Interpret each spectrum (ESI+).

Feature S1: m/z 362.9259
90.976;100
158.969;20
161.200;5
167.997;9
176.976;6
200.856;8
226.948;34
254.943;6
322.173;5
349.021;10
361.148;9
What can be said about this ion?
Likely inorganic or metal-containing ion. Eluted at 449 s.

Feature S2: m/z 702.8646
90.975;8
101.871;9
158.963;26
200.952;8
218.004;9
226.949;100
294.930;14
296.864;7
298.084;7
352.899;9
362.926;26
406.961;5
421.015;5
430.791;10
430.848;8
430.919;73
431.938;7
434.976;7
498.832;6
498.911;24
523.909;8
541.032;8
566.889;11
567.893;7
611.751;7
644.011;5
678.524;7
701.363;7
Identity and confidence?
Probably not a sample metabolite as such: salt cluster ion, C7H14O21P2Na9+. This scan alone may not settle the call. Eluted at 449 s.

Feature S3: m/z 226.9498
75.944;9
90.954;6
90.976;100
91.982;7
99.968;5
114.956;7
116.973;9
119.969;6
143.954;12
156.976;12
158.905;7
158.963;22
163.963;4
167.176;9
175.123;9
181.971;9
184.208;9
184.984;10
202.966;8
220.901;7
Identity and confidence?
Probably not a sample metabolite as such: salt cluster ion, C3HO4F3Na3+. This scan alone may not settle the call. Eluted at 450 s.

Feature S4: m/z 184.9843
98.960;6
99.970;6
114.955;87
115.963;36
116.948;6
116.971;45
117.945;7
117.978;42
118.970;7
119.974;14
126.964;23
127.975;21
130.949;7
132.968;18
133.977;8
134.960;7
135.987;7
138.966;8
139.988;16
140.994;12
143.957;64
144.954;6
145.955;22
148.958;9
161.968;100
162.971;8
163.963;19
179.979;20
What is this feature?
Likely inorganic or metal-containing ion. Eluted at 451 s.

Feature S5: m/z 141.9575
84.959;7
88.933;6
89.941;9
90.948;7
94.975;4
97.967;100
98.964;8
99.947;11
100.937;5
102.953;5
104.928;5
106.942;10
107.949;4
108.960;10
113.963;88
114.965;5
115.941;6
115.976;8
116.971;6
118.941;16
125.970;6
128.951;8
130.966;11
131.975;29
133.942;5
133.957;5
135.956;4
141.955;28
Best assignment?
Likely inorganic or metal-containing ion. Eluted at 455 s.

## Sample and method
Organism or sample type: Homo sapiens
Instrument: maXis
Dataset: DrugMetabolism
Accession: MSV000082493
